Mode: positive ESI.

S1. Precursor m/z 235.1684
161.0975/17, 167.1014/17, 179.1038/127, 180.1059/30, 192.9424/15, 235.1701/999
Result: Ion formula probably C15H23O2+. Observed at 5.9 min.

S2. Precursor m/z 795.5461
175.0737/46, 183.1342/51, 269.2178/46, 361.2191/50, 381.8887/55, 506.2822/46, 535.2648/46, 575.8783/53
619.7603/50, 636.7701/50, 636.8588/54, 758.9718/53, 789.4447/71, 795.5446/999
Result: Ion formula probably C39H80NaO14+. Another ion of the same compound would help confirm this. Observed at 5.8 min.

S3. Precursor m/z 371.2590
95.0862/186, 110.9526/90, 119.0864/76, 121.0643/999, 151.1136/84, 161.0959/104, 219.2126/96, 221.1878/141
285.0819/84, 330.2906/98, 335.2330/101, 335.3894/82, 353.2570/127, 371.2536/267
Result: Ion formula probably C24H35O3+. Observed at 5.7 min.
Fragment ions: 371.2536 = C24H35O3+ precursor; 161.0959 = C11H13O+; 121.0643 = C8H9O+; 95.0862 = C7H11+

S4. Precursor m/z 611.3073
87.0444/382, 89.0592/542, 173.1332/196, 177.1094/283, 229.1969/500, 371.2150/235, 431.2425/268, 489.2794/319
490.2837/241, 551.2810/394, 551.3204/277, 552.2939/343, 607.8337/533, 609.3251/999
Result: Neutral losses: C6H12O6 to 431.2425. Small ions: 173.1332 C13H17+, 89.0592 C4H9O2+, 87.0444 C4H7O2+. Observed at 5.9 min.

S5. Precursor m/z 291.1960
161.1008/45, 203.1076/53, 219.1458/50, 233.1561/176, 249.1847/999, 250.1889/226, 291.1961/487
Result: Composition C18H27O3+; not identified further. This scan alone may not settle the call. Observed at 5.6 min.
Ranked candidates for C18H26O3 [M+H]+: Octinoxate, CCCCC(CC)COC(=O)C=Cc1ccc(OC)cc1, p=0.23; COc1cc(C)c(OC(C)=O)c2c1C(C)CCC2C(C)C, p=0.03; something else, p=0.74
Fragment ions: 291.1961 = C18H27O3+ precursor; 249.1847 = C16H25O2+ (loss of C2H2O)

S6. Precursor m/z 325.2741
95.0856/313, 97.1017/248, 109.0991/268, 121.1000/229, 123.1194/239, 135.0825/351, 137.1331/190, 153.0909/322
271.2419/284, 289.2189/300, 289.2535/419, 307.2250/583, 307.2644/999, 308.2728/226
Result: Composition C20H37O3+; not identified further. Observed at 5.7 min.

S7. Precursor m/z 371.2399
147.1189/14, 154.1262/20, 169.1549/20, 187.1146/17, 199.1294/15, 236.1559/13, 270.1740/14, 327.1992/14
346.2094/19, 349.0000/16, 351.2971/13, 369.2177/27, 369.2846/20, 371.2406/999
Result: Ion formula probably C18H36NaO6+. This scan alone may not settle the call. Observed at 5.6 min.

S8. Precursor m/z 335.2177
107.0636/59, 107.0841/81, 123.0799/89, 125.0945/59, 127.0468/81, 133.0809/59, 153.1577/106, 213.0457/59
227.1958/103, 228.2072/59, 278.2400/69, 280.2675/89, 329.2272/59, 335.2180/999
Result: Ion formula probably C18H32NaO4+. This scan alone may not settle the call. Observed at 5.8 min.

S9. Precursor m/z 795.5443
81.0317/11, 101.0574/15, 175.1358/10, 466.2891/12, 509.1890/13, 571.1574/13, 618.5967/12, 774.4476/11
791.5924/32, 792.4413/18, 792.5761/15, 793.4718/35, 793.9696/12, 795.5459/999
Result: Ion formula probably C39H80NaO14+. Another ion of the same compound would help confirm this. Observed at 5.8 min.

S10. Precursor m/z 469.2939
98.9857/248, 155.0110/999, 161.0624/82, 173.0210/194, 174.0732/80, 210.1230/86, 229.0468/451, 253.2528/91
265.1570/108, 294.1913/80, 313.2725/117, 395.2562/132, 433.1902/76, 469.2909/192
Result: Likely the lipid LPG O-16:1 (C22H45O8P, [M+H]+). This scan alone may not settle the call. Observed at 5.7 min.
Fragment ions: 469.2909 = C22H46O8P+ precursor; 395.2562 = C19H40O6P+ (loss of C3H6O2); 313.2725 = C19H37O3+; 265.1570 = C12H26O4P+; 253.2528 = C17H33O+; 229.0468 = C6H14O7P+; 173.0210 = C3H10O6P+; 155.0110 = C3H8O5P+

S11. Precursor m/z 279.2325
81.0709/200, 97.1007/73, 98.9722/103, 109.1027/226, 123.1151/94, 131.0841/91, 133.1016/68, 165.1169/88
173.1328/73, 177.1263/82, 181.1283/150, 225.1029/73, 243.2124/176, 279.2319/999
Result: Ion formula probably C18H31O2+. This scan alone may not settle the call. Observed at 5.7 min.

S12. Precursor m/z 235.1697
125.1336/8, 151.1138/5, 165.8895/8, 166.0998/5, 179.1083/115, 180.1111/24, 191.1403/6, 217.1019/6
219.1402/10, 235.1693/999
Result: Composition C15H23O2+; not identified further. This scan alone may not settle the call. Observed at 5.9 min.

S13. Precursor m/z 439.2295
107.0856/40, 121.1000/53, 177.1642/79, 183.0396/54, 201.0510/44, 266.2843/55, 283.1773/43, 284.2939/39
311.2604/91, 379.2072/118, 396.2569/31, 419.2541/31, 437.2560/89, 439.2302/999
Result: Ion formula probably C21H36NaO8+. Observed at 5.9 min.

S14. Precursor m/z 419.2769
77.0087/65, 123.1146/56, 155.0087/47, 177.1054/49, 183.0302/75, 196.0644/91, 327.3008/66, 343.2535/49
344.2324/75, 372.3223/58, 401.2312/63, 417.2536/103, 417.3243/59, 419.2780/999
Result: Ion formula probably C25H39O5+. This scan alone may not settle the call. Observed at 6.0 min.

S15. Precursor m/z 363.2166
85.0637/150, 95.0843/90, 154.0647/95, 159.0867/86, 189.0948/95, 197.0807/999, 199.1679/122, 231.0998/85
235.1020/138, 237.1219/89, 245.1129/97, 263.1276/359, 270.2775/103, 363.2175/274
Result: Ion formula probably C21H31O5+. Observed at 5.6 min.
Fragment ions: 363.2175 = C21H31O5+ precursor; 263.1276 = C15H19O4+; 231.0998 = C14H15O3+; 199.1679 = C12H23O2+; 197.0807 = C10H13O4+; 95.0843 = C7H11+; 85.0637 = C5H9O+

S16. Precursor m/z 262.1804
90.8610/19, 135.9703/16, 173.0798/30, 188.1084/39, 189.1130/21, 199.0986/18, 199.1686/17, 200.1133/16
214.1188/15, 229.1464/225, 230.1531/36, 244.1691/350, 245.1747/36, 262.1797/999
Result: Composition C16H24NO2+; not identified further. This scan alone may not settle the call. Observed at 5.6 min.
Fragment ions: 262.1797 = C16H24NO2+ precursor; 244.1691 = C16H22NO+ (loss of H2O); 230.1531 = C15H20NO+ (loss of CH4O); 229.1464 = C15H19NO+•

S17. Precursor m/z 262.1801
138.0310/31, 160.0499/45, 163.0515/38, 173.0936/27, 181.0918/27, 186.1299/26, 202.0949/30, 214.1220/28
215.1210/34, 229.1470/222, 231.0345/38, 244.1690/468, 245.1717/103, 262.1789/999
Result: Composition C16H24NO2+; not identified further. This scan alone may not settle the call. Observed at 5.6 min.
Ranked candidates for C16H23NO2 [M+H]+: CC1CC2(O)CC(=O)C3=CCCN4CCCC2C34C1, p=0.21; Inundatine, CC1CC2CC(=O)C34CC(O)CN5CC3CC2C54C1, p=0.04; Acrifoline, CC1CC23C4=CCCN2CCCC3C(O)CC4C1=O, p=0.03; something else, p=0.72
Fragment ions: 262.1789 = C16H24NO2+ precursor; 244.1690 = C16H22NO+ (loss of H2O); 229.1470 = C15H19NO+•; 214.1220 = C14H16NO+ (loss of C2H8O)

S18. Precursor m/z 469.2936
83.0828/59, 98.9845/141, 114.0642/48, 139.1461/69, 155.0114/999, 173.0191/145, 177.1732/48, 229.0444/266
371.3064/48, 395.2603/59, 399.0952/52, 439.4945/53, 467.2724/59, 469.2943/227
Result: Composition C22H46O8P+; not identified further. This scan alone may not settle the call. Observed at 5.7 min.

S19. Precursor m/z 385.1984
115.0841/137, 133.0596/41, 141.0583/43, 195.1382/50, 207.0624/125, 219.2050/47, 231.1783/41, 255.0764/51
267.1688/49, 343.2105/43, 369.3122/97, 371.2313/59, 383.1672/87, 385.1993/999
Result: Ion formula probably C21H30NaO5+. Observed at 5.6 min.

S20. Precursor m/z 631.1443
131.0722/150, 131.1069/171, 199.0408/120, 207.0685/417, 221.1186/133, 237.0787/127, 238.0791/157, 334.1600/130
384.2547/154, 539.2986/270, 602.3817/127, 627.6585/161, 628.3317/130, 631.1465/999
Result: Small ions: 131.1069 C7H15O2+. Observed at 5.7 min.

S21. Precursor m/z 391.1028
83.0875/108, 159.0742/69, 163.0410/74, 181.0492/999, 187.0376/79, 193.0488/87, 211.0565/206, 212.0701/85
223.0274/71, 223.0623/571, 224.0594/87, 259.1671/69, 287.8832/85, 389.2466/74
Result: Ion formula probably C19H19O9+. This scan alone may not settle the call. Observed at 5.9 min.
Fragment ions: 193.0488 = C10H9O4+; 187.0376 = C11H7O3+; 181.0492 = C9H9O4+

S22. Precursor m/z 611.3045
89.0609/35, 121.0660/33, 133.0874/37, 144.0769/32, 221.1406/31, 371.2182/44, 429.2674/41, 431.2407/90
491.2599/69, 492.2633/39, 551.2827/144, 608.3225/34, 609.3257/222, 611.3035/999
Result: Ion formula probably C29H48NaO12+. Observed at 5.9 min.
Fragment ions: 611.3035 = C29H48NaO12+ precursor; 431.2407 = C23H36NaO6+; 429.2674 = C19H41O10+; 371.2182 = C21H32NaO4+

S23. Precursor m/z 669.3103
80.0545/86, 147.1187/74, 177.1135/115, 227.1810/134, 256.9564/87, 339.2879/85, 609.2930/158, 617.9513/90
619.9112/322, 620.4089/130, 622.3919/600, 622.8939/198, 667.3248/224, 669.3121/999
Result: Ion formula probably C31H50NaO14+. This scan alone may not settle the call. Much of the strong signal is not assigned to this ion. Observed at 5.7 min.

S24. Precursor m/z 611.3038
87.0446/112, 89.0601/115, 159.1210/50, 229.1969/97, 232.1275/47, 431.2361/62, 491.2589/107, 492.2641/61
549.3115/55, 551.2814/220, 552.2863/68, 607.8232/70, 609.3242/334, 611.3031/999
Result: Ion formula probably C29H48NaO12+. This scan alone may not settle the call. Observed at 5.9 min.

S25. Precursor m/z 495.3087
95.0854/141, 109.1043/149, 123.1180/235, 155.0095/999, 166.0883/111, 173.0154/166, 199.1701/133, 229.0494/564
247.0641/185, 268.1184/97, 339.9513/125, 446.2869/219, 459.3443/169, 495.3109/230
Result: Ion formula probably C24H48O8P+. Observed at 5.8 min.

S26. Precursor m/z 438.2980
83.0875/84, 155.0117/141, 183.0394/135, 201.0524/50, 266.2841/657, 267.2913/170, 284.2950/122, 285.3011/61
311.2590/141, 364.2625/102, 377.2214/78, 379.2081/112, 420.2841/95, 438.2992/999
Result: Likely the lipid LPE O-16:1 (C21H44NO6P, [M+H]+). Observed at 6.0 min.
Fragment ions: 438.2992 = C21H45NO6P+ precursor; 420.2841 = C21H43NO5P+ (loss of H2O); 364.2625 = C18H39NO4P+ (loss of C3H6O2); 311.2590 = C19H35O3+; 284.2950 = C18H38NO+; 266.2841 = C18H36N+; 201.0524 = C5H14O6P+

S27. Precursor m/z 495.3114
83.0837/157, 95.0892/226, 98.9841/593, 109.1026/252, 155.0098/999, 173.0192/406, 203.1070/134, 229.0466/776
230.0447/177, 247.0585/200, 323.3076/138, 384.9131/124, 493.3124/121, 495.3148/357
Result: Ion formula probably C24H48O8P+. This scan alone may not settle the call. Observed at 5.8 min.

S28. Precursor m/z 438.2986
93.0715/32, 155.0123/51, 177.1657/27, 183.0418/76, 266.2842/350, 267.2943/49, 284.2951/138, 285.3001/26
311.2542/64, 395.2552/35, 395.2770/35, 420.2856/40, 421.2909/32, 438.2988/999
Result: Likely formula C21H44NO6P ([M+H]+, ion C21H45NO6P+). Observed at 6.0 min.
Fragment ions: 438.2988 = C21H45NO6P+ precursor; 420.2856 = C21H43NO5P+ (loss of H2O); 395.2552 = C19H40O6P+ (loss of C2H5N); 284.2951 = C18H38NO+; 266.2842 = C18H36N+; 183.0418 = C5H12O5P+

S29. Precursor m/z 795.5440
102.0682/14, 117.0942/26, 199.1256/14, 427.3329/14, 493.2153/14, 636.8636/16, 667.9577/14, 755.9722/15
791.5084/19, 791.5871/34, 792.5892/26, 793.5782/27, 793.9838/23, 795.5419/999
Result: Ion formula probably C39H80NaO14+. Another ion of the same compound would help confirm this. Observed at 5.8 min.

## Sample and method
Organism or sample type: Homo sapiens
MS platform: maXis
Study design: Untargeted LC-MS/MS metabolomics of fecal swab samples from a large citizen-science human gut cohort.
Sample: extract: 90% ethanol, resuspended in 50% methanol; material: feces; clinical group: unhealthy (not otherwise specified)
Study: AmericanGut3K dataset
Repository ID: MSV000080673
